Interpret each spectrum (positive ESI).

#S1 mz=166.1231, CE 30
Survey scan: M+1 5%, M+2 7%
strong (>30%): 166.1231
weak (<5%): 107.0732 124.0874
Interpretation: Ion formula probably C10H16NO+. A better scan would help confirm this. tR 5.1 min.

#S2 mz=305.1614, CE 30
strong (>30%): 70.0653 [C4H8N+] 112.0872 [C5H10N3+]
medium (5-30%): 305.1594 [C15H21N4O3+ (precursor)]
Interpretation: Ion formula probably C15H21N4O3+. tR 5.1 min.
Possible structures for C15H20N4O3 [M+H]+ (probability): COc1cc(C=CC(=O)NC2CCCN2C(=N)N)ccc1O (in silico) (0.13); something else (0.87)

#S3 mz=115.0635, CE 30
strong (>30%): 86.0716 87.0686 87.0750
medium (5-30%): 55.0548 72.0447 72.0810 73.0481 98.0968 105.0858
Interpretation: Losses from the precursor: CO to 87.0686. Low-mass fragments fit 72.0447 C3H6NO+, 55.0548 C4H7+. The spectrum may be mixed. tR 5.1 min.

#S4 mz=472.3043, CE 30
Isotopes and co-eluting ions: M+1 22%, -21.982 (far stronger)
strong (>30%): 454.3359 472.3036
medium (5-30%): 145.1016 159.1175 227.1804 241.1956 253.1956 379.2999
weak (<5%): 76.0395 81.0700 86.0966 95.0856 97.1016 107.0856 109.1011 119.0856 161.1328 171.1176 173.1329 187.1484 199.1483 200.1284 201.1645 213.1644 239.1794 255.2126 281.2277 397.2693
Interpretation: Ion formula probably C26H43NNaO5+. tR 5.2 min.

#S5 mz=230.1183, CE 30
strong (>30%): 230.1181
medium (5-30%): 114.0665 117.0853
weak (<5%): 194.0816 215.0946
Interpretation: Ion formula probably C14H16NO2+. A better scan would help confirm this. tR 5.2 min.

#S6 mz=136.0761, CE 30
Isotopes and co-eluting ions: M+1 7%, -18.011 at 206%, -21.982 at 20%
strong (>30%): 136.0760 [C8H10NO+ (precursor)]
weak (<5%): 108.0446 [C6H6NO+] 126.0554
Interpretation: Ion formula probably C8H10NO+. Possibly formed in the source. tR 5.2 min.

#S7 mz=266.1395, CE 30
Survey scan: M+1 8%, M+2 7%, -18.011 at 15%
strong (>30%): 207.0657 [C11H11O4+]
medium (5-30%): 163.0393 [C9H7O3+] 266.1396 [C14H20NO4+ (precursor)]
Interpretation: Tentatively Caffeoylcholine, C[N+](C)(C)CCOC(=O)C=Cc1ccc(O)c(O)c1 (C14H20NO4, [M]+). tR 5.2 min.
Possible structures for C14H20NO4 [M]+ (probability): Caffeoylcholine, C[N+](C)(C)CCOC(=O)C=Cc1ccc(O)c(O)c1 (0.50); something else (0.50)

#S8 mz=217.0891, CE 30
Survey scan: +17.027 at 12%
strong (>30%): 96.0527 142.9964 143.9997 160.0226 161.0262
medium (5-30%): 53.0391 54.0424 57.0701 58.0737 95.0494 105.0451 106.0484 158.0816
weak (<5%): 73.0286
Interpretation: Reads as magnesium adduct ion (MgC4H16N3O4Na+). tR 5.2 min.

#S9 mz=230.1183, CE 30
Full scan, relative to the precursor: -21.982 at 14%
strong (>30%): 230.1182 [C14H16NO2+ (precursor)]
weak (<5%): 86.0601 [C4H8NO+] 98.0604 [C5H8NO+] 182.0821 194.0816 212.0925 215.0946 [C13H13NO2+•]
Interpretation: Ion formula probably C14H16NO2+. tR 5.2 min.

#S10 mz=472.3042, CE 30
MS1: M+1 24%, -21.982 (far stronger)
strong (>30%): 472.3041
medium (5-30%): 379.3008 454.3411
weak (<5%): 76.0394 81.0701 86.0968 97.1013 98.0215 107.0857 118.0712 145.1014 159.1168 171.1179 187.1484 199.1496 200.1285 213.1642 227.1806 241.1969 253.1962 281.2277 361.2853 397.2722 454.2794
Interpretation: Composition C26H43NNaO5+; not identified further. tR 5.2 min.

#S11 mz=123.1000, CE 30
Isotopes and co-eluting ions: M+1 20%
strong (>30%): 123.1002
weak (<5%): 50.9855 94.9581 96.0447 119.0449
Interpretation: Composition C8H12N+; not identified further. What was isolated is the M+1 isotope of that ion. tR 5.2 min.

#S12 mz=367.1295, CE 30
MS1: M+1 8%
strong (>30%): 163.0394 [C9H7O3+ caffeoyl acylium]
medium (5-30%): 188.0712 [C11H10NO2+ (piece *C(Cc1c[nH]c2ccccc12)C(=O)O)] 205.0980 [C11H13N2O2+ (piece *NC(Cc1c[nH]c2ccccc12)C(=O)O)]
weak (<5%): 145.0290 [C9H5O2+]
Interpretation: [M+H]+ of C20H18N2O5, probably N-Caffeoyltryptophan, O=C(C=Cc1ccc(O)c(O)c1)NC(Cc1c[nH]c2ccccc12)C(=O)O. tR 5.2 min.
Possible structures for C20H18N2O5 [M+H]+ (probability): N-Caffeoyltryptophan, O=C(C=Cc1ccc(O)c(O)c1)NC(Cc1c[nH]c2ccccc12)C(=O)O (0.76); NC(Cc1c[nH]c2ccccc12)C(=O)OC(=O)C=Cc1ccc(O)c(O)c1 (0.03); something else (0.21)

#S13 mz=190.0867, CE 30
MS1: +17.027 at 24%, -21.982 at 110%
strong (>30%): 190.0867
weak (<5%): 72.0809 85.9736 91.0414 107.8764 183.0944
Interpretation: Ion formula probably C11H12NO2+. tR 5.2 min.

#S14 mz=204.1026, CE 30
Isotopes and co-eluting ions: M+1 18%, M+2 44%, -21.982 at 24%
strong (>30%): 204.1025 [C12H14NO2+ (precursor)]
weak (<5%): 51.0237 [C4H3+] 158.1548 159.0933 176.1074 [C11H14NO+]
Interpretation: Ion formula probably C12H14NO2+. tR 5.3 min.
Possible structures for C12H13NO2 [M+H]+ (probability): 4-hydroxy-1,2,7-trimethylindole-3-carbaldehyde, Cc1ccc(O)c2c(C=O)c(C)n(C)c12 (0.13); something else (0.87)

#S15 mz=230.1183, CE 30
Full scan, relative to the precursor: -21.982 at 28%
strong (>30%): 230.1181 [C14H16NO2+ (precursor)]
weak (<5%): 86.0601 [C4H8NO+] 98.0602 [C5H8NO+] 182.0811 194.0809 196.8907 212.0932 215.0944 [C13H13NO2+•]
Interpretation: Ion formula probably C14H16NO2+. tR 5.3 min.

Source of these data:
Species: Homo sapiens
Mass spectrometer: Thermo Q Exactive Plus Orbitrap
Material: jejunum lumen supernatant
Method: HILIC, positive mode
Time: time point 14
Sample: factor: Time point 14
Title: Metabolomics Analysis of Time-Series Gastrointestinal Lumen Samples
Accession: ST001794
